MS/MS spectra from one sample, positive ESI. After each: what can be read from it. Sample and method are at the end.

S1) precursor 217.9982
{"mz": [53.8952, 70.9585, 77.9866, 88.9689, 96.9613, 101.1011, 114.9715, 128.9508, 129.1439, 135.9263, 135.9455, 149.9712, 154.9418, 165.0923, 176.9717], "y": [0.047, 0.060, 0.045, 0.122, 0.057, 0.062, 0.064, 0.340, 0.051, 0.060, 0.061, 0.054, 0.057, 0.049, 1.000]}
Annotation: Likely inorganic or metal-containing ion. Confidence 0.80. It comes off at 8.5 min.

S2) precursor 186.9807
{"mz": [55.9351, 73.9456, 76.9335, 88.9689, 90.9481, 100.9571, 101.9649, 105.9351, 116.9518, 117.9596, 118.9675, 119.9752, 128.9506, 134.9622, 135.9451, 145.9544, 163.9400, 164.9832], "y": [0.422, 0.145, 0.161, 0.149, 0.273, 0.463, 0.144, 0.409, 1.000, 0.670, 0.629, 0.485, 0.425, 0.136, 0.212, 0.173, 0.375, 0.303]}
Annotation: Likely inorganic or metal-containing ion. Confidence 0.80. It comes off at 8.5 min.

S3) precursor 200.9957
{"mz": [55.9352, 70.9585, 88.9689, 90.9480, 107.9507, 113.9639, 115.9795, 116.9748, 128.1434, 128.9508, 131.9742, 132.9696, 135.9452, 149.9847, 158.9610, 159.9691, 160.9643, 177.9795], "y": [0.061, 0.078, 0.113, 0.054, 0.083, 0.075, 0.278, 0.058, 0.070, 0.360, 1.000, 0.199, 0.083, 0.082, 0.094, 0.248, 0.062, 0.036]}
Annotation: Likely inorganic or metal-containing ion. Confidence 0.80. It comes off at 8.5 min.

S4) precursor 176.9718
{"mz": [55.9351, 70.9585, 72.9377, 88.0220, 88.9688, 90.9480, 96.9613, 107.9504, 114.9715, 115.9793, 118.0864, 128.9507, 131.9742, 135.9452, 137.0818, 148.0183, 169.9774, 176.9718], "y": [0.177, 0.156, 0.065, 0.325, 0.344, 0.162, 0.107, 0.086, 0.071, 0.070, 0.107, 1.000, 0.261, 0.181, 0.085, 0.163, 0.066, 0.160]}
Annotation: Likely inorganic or metal-containing ion. Confidence 0.80. It comes off at 8.5 min.

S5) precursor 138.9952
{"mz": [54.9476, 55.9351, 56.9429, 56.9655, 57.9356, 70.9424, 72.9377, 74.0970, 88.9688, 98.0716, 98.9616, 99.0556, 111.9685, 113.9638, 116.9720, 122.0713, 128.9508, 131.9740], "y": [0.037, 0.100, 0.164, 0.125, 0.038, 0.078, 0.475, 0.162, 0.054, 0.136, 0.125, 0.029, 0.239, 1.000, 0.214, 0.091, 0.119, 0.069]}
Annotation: Likely inorganic or metal-containing ion. Confidence 0.80. It comes off at 8.5 min.

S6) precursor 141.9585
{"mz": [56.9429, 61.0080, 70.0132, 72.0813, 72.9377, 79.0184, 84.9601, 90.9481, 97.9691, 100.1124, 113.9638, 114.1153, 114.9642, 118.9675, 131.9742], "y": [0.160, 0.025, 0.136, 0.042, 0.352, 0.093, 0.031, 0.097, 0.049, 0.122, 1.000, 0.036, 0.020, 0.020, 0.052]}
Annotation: Likely inorganic or metal-containing ion. Confidence 0.80. It comes off at 8.6 min.

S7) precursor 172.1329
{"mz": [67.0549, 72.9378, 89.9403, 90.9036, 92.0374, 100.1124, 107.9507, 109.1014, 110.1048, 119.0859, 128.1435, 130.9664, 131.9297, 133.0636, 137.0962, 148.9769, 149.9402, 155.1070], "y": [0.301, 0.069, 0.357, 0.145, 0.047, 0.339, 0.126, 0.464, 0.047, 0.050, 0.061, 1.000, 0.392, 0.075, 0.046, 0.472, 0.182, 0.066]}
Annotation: The ion is C9H18NO2+. Some main peaks are unassigned, so the spectrum may be mixed. It comes off at 8.6 min.

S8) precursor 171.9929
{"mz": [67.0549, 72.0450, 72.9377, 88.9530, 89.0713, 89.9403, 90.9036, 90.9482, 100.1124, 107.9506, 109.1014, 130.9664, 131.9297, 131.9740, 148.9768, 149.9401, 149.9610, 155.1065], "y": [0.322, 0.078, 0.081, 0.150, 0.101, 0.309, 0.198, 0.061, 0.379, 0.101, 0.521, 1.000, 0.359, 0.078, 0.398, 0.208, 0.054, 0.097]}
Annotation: Likely iron adduct ion: FeC4H8N2O2+. Confidence 0.95. It comes off at 8.6 min.

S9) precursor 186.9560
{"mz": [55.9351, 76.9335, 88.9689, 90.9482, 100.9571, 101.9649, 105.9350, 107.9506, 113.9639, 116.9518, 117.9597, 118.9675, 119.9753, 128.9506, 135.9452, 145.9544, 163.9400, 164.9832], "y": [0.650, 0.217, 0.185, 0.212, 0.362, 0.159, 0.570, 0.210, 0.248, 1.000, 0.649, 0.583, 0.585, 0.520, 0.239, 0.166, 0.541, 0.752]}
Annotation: Likely inorganic or metal-containing ion. Confidence 0.80. It comes off at 8.6 min.

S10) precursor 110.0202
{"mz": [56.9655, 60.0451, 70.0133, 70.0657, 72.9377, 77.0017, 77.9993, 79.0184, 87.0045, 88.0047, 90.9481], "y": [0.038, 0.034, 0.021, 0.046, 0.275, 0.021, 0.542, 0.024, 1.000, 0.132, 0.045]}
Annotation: Likely magnesium adduct ion: MgC2H4N3O+. This scan alone may not settle the call. Confidence 0.89. It comes off at 8.6 min.

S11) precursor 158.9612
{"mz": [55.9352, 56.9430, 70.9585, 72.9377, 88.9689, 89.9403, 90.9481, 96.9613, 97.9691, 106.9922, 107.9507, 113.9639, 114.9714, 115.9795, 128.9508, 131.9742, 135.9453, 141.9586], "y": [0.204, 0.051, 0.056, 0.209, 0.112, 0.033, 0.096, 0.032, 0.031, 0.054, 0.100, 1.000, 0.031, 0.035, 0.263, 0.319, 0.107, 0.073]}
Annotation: Likely inorganic or metal-containing ion. Confidence 0.80. It comes off at 8.7 min.

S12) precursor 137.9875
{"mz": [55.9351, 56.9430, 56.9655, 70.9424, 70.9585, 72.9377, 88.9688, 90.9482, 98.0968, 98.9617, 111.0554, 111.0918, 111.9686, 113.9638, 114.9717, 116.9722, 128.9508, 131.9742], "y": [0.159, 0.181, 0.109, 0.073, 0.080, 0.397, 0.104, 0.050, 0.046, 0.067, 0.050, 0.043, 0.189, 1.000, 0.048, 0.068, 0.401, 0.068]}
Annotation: Likely inorganic or metal-containing ion. Confidence 0.80. It comes off at 8.7 min.

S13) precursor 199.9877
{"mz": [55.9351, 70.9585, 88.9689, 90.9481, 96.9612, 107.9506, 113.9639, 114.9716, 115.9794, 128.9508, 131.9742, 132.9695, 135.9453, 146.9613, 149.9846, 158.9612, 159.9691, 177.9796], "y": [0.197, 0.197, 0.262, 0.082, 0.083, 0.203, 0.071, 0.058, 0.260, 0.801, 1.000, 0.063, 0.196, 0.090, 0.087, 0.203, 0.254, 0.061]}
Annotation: Likely inorganic or metal-containing ion. Confidence 0.80. It comes off at 8.8 min.

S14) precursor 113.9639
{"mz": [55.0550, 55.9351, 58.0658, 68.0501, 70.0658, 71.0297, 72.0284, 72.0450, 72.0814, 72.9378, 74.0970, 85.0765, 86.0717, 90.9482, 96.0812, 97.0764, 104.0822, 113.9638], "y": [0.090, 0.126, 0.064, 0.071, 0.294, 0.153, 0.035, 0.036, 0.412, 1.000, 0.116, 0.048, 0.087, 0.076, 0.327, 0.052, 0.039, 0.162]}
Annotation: Likely iron adduct ion: FeC2H4NO+. This scan alone may not settle the call. Confidence 0.95. It comes off at 8.8 min.

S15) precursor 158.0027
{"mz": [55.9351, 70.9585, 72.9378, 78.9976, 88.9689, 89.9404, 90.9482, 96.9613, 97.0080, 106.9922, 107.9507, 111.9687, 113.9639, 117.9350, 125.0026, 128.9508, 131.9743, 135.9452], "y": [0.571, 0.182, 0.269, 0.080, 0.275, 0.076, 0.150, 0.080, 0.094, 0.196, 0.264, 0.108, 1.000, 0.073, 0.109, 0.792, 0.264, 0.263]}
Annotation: Likely inorganic or metal-containing ion. Confidence 0.80. It comes off at 8.8 min.

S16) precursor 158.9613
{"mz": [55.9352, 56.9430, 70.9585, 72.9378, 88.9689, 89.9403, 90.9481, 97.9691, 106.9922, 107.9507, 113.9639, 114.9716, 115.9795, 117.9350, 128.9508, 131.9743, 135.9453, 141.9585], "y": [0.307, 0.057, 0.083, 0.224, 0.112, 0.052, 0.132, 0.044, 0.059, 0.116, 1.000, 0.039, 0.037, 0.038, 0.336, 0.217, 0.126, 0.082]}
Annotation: Likely inorganic or metal-containing ion. Confidence 0.80. It comes off at 9.0 min.

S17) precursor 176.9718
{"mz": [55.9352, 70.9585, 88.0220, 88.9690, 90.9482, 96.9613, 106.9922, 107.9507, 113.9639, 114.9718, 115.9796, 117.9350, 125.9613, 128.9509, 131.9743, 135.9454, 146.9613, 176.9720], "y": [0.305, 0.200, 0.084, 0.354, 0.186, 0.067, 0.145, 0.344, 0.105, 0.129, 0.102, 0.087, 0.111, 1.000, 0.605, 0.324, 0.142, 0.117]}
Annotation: Likely inorganic or metal-containing ion. Confidence 0.80. It comes off at 9.0 min.

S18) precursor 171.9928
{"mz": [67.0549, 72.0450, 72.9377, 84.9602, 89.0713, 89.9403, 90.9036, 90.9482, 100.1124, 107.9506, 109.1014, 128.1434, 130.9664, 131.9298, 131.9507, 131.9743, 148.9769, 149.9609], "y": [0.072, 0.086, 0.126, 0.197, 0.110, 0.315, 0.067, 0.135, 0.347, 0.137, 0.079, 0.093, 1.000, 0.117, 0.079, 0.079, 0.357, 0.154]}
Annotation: Likely inorganic or metal-containing ion. Confidence 0.80. It comes off at 9.1 min.

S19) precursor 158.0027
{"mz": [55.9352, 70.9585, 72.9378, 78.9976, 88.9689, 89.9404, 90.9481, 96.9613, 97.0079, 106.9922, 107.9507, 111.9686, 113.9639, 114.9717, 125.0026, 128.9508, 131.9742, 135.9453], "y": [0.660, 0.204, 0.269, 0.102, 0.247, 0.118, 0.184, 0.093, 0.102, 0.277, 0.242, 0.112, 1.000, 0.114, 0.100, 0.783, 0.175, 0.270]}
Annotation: Likely inorganic or metal-containing ion. Confidence 0.80. It comes off at 9.2 min.

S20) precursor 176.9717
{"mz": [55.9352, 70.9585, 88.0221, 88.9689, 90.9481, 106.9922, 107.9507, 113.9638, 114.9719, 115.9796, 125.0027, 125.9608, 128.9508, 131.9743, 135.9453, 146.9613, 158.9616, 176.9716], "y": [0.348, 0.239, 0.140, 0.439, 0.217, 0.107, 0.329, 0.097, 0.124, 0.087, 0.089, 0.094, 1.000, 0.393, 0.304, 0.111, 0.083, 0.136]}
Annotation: Likely inorganic or metal-containing ion. Confidence 0.80. It comes off at 9.4 min.

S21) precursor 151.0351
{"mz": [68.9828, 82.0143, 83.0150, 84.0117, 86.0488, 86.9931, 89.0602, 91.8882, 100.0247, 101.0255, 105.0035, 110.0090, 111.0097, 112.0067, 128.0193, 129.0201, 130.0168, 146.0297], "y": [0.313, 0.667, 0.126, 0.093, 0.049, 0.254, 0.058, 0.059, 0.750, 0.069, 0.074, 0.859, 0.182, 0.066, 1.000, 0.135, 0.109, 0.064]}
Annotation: Likely magnesium adduct ion: MgC5H7N2O2+. Confidence 0.79. It comes off at 9.6 min.

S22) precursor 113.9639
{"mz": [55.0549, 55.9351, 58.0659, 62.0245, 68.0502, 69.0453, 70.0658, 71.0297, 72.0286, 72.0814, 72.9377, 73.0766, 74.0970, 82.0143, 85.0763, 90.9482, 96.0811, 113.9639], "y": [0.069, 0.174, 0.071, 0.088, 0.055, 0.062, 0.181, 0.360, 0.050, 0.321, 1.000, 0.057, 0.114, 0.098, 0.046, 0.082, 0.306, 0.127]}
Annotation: Likely iron adduct ion: FeC2H4NO+. Confidence 0.97. It comes off at 9.7 min.

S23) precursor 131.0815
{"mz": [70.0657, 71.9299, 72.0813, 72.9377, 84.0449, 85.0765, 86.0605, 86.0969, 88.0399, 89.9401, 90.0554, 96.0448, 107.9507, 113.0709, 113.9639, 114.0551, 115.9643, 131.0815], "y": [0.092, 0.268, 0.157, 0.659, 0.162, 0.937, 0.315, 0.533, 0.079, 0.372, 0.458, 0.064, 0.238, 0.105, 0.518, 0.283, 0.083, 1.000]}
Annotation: Losses from the precursor: NH3 to 114.0551, H2O to 113.0709, CH3NO to 86.0605, CH2O2 to 85.0765. The ion is C5H11N2O2+. It comes off at 9.7 min.

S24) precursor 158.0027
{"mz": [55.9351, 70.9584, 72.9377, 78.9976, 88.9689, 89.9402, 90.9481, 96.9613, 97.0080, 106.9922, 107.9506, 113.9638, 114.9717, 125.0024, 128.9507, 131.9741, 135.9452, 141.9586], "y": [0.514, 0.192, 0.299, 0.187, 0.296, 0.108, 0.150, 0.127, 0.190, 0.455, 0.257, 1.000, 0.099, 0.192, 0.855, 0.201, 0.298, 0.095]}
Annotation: Likely inorganic or metal-containing ion. Confidence 0.80. It comes off at 9.8 min.

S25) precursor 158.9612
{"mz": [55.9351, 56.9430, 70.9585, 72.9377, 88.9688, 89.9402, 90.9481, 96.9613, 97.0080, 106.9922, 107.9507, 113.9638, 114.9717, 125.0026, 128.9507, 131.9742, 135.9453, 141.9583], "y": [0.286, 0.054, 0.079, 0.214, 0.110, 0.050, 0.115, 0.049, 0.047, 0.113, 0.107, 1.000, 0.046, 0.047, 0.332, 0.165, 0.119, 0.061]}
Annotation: Likely inorganic or metal-containing ion. Confidence 0.80. It comes off at 9.9 min.

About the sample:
Source: Homo sapiens
Instrument: Q Exactive
Study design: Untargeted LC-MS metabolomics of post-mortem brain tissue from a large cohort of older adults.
Material: brain tissue
Dataset: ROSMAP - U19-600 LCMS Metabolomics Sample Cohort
